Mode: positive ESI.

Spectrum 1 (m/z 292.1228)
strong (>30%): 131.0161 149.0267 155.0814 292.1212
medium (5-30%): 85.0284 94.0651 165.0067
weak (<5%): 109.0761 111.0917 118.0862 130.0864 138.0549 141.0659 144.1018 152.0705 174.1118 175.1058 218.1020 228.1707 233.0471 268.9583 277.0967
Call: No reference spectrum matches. No formula scored well. By mass alone: 94.0651 C6H8N+, 85.0284 C4H5O2+. Retention time: 23 s.

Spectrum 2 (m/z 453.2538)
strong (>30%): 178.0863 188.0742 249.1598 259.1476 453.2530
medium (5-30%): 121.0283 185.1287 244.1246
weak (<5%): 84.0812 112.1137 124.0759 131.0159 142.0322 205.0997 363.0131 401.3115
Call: C22H37N4O4S+; most likely C22H36N4O4S as [M+H]+. No structure assigned. Likely class: Benzene and substituted derivatives. (p = 0.80). Retention time: 29 s.
Annotated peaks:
84.0812 = C5H10N+
121.0283 = C7H5O2+
131.0159 = C5H7O2S+
142.0322 = C6H8NOS+
178.0863 = C10H12NO2+
185.1287 = C9H17N2O2+
188.0742 = C8H14NO2S+
249.1598 = C14H21N2O2+
453.2530 = C22H37N4O4S+ (precursor)

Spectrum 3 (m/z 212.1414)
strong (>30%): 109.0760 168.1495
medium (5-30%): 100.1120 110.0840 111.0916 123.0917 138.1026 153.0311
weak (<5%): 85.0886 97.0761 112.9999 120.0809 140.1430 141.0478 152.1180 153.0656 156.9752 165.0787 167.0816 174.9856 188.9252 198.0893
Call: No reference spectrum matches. No formula scored well. By mass alone: 109.0760 C6H9N2+. Retention time: 24 s.

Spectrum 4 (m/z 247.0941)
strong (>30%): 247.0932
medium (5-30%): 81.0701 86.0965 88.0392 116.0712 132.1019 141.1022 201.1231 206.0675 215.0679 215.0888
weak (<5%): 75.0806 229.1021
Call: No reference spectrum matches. No formula scored well. Neutral losses: CH4O to 215.0679. By mass alone: 141.1022 C7H13N2O+, 132.1019 C6H14NO2+, 116.0712 C5H10NO2+, 88.0392 C3H6NO2+, 86.0965 C5H12N+, 81.0701 C6H9+, 75.0806 C4H11O+. Commonly read as 86.0965 (leucine or isoleucine immonium), though other structures fit. Retention time: 46 s.

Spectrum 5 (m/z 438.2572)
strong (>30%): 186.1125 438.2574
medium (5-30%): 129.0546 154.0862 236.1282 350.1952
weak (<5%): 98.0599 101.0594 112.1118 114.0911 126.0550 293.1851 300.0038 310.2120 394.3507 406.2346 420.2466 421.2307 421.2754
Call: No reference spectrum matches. Ranked ion formulas (unconfirmed): C20H37N3NaO6+, score 0.14. By mass alone: 129.0546 C6H9O3+. Retention time: 134 s.

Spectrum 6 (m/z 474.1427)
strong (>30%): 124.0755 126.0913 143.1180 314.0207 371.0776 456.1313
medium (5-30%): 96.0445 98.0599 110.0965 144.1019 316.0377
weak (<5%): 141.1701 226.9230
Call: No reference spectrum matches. Ranked ion formulas (unconfirmed): C27H21N3NaO4+, score 0.15. Neutral losses: H2O to 456.1313. By mass alone: 144.1019 C7H14NO2+, 143.1180 C7H15N2O+, 126.0913 C7H12NO+, 110.0965 C7H12N+, 96.0445 C5H6NO+. Retention time: 135 s.

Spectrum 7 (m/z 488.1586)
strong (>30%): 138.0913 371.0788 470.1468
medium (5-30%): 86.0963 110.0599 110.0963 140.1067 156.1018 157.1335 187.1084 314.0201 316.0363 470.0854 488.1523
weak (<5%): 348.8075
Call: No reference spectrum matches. Ranked ion formulas (unconfirmed): C28H23N3NaO4+, score 0.15. Neutral losses: H2O to 470.1468. By mass alone: 157.1335 C8H17N2O+, 138.0913 C8H12NO+, 110.0963 C7H12N+, 86.0963 C5H12N+. Retention time: 144 s.

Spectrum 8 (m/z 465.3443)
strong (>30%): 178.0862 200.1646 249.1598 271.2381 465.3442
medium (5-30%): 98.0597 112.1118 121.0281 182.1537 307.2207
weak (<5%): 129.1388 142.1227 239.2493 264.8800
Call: Ion formula probably C25H45N4O4+. (p = 0.75). Retention time: 130 s.
Annotated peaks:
98.0597 = C5H8NO+
112.1118 = C7H14N+
121.0281 = C7H5O2+
129.1388 = C7H17N2+
142.1227 = C8H16NO+
178.0862 = C10H12NO2+
182.1537 = C11H20NO+
200.1646 = C11H22NO2+
239.2493 = C15H31N2+
249.1598 = C14H21N2O2+
271.2381 = C15H31N2O2+ loss of C10H14N2O2
465.3442 = C25H45N4O4+ (precursor)

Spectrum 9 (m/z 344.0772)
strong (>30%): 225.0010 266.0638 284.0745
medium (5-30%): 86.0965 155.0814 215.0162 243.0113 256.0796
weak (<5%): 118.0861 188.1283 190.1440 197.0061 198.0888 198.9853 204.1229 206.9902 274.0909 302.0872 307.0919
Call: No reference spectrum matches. Ranked ion formulas (unconfirmed): C12H19NNaO7S+, score 0.29. By mass alone: 86.0965 C5H12N+. Commonly read as 86.0965 (leucine or isoleucine immonium), though other structures fit. Retention time: 22 s.

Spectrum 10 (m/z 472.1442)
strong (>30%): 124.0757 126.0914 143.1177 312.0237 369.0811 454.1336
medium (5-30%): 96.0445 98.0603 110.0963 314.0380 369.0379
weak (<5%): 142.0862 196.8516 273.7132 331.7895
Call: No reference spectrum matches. No formula scored well. Neutral losses: H2O to 454.1336. By mass alone: 126.0914 C7H12NO+, 124.0757 C7H10NO+, 110.0963 C7H12N+, 98.0603 C5H8NO+, 96.0445 C5H6NO+. Retention time: 136 s.

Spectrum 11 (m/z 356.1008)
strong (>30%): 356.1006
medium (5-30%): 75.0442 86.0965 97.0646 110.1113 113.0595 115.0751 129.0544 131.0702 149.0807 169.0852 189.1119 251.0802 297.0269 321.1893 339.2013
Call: Ion formula probably C16H19KN3O4+. Another ion of the same compound would help confirm this. (p = 0.85). Retention time: 135 s.
Annotated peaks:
75.0442 = C3H7O2+
86.0965 = C5H12N+
97.0646 = C6H9O+
113.0595 = C6H9O2+
115.0751 = C6H11O2+
129.0544 = C6H9O3+
131.0702 = C6H11O3+
149.0807 = C6H13O4+
169.0852 = C9H13O3+ loss of C7H6KN3O
297.0269 = C13H10KN2O4+ loss of C3H9N
356.1006 = C16H19KN3O4+ (precursor)

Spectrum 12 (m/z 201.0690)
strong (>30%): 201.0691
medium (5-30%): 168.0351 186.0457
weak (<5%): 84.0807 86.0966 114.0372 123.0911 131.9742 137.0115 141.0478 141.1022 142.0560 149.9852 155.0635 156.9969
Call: C8H13N2O2S+; most likely C8H12N2O2S as [M+H]+. No structure assigned. (p = 0.85). Retention time: 26 s.
Annotated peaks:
84.0807 = C5H10N+ loss of C3H3NO2S
86.0966 = C5H12N+ loss of C3HNO2S
114.0372 = C5H8NS+ loss of C3H5NO2
123.0911 = C7H11N2+ loss of CH2O2S
141.0478 = C6H9N2S+ loss of C2H4O2
141.1022 = C7H13N2O+ loss of COS
155.0635 = C7H11N2S+ loss of CH2O2
168.0351 = C7H8N2OS+•
186.0457 = C7H10N2O2S+•
201.0691 = C8H13N2O2S+ (precursor)

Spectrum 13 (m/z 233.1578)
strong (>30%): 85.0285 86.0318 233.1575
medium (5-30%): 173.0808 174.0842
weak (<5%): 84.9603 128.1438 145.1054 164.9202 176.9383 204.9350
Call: The ion is C11H22NO4+. What was isolated is the M+1 isotope of that ion. (p = 0.98). Retention time: 50 s.

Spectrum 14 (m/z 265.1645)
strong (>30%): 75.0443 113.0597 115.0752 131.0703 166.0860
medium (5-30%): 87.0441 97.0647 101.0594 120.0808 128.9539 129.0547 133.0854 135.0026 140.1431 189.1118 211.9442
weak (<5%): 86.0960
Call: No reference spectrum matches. No formula scored well. By mass alone: 140.1431 C9H18N+, 131.0703 C6H11O3+, 120.0808 C8H10N+, 87.0441 C4H7O2+, 75.0443 C3H7O2+. Commonly read as 120.0808 (phenylalanine immonium), though other structures fit. Retention time: 125 s.

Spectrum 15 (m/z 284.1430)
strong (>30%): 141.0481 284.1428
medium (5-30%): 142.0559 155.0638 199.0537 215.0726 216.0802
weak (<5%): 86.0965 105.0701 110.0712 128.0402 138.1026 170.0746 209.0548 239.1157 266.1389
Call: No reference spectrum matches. Ranked ion formulas (unconfirmed): C13H22N3O2S+, score 0.68. The first would be C13H21N3O2S as [M+H]+. Under C13H22N3O2S+: fragments: 216.0802 C8H14N3O2S+, 199.0537 C8H11N2O2S+, 155.0638 C7H11N2S+, 141.0481 C6H9N2S+. Neutral losses: C5H8 to 216.0802. Retention time: 39 s.

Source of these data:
Organism: Tunicata
Instrument: 6545 Q-TOF LC/MS
Preparation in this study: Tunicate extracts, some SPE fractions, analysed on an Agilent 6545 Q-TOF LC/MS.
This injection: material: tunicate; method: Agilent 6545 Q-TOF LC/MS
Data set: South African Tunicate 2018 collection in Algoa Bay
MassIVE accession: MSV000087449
